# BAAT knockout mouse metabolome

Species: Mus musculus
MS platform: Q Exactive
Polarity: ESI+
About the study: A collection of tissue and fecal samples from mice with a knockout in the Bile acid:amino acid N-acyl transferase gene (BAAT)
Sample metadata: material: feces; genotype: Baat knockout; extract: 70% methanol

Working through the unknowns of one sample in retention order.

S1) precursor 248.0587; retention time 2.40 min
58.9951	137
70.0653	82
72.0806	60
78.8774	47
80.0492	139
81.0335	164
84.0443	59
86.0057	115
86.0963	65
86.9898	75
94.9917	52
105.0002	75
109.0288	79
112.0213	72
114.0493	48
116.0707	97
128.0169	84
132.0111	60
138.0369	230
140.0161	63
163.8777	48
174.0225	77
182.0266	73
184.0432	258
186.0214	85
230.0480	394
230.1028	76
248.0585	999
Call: Likely formula C9H13NO5S ([M+H]+, ion C9H14NO5S+). Confidence 0.75.
Peak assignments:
58.9951 = C2H3S+
70.0653 = C4H8N+
72.0806 = C4H10N+
80.0492 = C5H6N+
81.0335 = C5H5O+
84.0443 = C4H6NO+
86.0057 = C3H4NS+
86.0963 = C5H12N+
86.9898 = C3H3OS+
105.0002 = C3H5O2S+
109.0288 = C6H5O2+
112.0213 = C5H6NS+
116.0707 = C5H10NO2+
128.0169 = C5H6NOS+
132.0111 = C4H6NO2S+
138.0369 = C7H8NS+
140.0161 = C6H6NOS+
174.0225 = C6H8NO3S+ loss of C3H6O2
182.0266 = C8H8NO2S+ loss of CH6O3
184.0432 = C8H10NO2S+ loss of CH2O2 + H2O
186.0214 = C7H8NO3S+ loss of C2H6O2
230.0480 = C9H12NO4S+ loss of H2O
248.0585 = C9H14NO5S+ (precursor)

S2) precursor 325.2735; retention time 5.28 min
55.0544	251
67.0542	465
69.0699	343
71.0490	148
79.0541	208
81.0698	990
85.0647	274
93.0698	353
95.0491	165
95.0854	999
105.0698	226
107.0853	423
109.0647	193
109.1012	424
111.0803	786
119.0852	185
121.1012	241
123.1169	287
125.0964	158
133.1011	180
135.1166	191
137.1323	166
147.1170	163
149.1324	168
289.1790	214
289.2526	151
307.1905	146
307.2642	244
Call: Losses from the precursor: H2O to 307.2642, 2 H2O to 289.2526. Low-mass fragments fit 149.1324 C11H17+, 137.1323 C10H17+, 135.1166 C10H15+, 125.0964 C8H13O+, 123.1169 C9H15+, 121.1012 C9H13+, 119.0852 C9H11+, 111.0803 C7H11O+, 109.1012 C8H13+, 109.0647 C7H9O+, 107.0853 C8H11+, 105.0698 C8H9+, 95.0854 C7H11+, 95.0491 C6H7O+, 93.0698 C7H9+, 85.0647 C5H9O+, 81.0698 C6H9+, 79.0541 C6H7+, 71.0490 C4H7O+, 69.0699 C5H9+, 67.0542 C5H7+, 55.0544 C4H7+.

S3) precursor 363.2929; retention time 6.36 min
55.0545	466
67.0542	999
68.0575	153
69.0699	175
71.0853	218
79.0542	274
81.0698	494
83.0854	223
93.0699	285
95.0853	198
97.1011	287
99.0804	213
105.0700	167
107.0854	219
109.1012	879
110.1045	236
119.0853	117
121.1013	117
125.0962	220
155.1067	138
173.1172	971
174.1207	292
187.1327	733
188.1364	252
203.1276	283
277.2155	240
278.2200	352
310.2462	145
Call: Tentatively the lipid FA 18:1;O3 methyl ester (C19H36O5, [M+NH4]+). The selected precursor is its M+1 isotope peak. Confidence 0.56.

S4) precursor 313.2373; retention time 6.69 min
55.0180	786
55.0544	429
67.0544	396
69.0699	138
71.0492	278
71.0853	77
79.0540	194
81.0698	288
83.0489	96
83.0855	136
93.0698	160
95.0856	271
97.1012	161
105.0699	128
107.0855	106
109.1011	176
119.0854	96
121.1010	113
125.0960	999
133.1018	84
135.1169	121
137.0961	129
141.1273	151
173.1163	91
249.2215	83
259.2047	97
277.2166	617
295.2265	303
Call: Tentatively the lipid FA 18:2;O2 (C18H32O4, [M+H]+). Confidence 0.85.
Peak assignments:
55.0180 = C3H3O+
55.0544 = C4H7+
67.0544 = C5H7+
69.0699 = C5H9+
71.0492 = C4H7O+
71.0853 = C5H11+
79.0540 = C6H7+
81.0698 = C6H9+
83.0489 = C5H7O+
83.0855 = C6H11+
93.0698 = C7H9+
95.0856 = C7H11+
97.1012 = C7H13+
105.0699 = C8H9+
107.0855 = C8H11+
109.1011 = C8H13+
119.0854 = C9H11+
121.1010 = C9H13+
125.0960 = C8H13O+
133.1018 = C10H13+
135.1169 = C10H15+
137.0961 = C9H13O+
141.1273 = C9H17O+
173.1163 = C9H17O3+
249.2215 = C17H29O+ loss of CH2O2 + H2O
259.2047 = C18H27O+ loss of 3 H2O
277.2166 = C18H29O2+ loss of 2 H2O
295.2265 = C18H31O3+ loss of H2O

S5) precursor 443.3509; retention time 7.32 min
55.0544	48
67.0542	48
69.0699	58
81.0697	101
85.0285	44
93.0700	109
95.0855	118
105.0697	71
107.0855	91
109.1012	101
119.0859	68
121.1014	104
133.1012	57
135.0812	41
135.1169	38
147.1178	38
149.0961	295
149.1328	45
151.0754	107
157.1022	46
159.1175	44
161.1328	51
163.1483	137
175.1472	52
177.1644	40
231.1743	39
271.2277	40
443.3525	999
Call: Likely formula C29H46O3 ([M+H]+, ion C29H47O3+). Likely class: Prenol lipids. Confidence 0.76.
Peak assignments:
55.0544 = C4H7+
67.0542 = C5H7+
69.0699 = C5H9+
81.0697 = C6H9+
85.0285 = C4H5O2+
93.0700 = C7H9+
95.0855 = C7H11+
105.0697 = C8H9+
107.0855 = C8H11+
109.1012 = C8H13+
119.0859 = C9H11+
121.1014 = C9H13+
133.1012 = C10H13+
135.0812 = C9H11O+
135.1169 = C10H15+
149.0961 = C10H13O+
149.1328 = C11H17+
151.0754 = C9H11O2+
159.1175 = C12H15+
161.1328 = C12H17+
163.1483 = C12H19+
175.1472 = C13H19+
177.1644 = C13H21+
231.1743 = C16H23O+
443.3525 = C29H47O3+ (precursor)

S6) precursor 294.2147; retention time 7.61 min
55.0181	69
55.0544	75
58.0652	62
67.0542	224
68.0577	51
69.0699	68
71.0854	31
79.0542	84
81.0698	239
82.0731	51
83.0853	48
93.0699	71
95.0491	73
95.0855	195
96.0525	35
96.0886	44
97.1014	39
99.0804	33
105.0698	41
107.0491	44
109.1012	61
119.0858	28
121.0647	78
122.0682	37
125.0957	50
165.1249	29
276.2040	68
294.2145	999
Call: Ion formula C18H29O3+; adduct and structure open. Likely class: Fatty Acyls. The selected precursor is its M+1 isotope peak. Confidence 0.97.
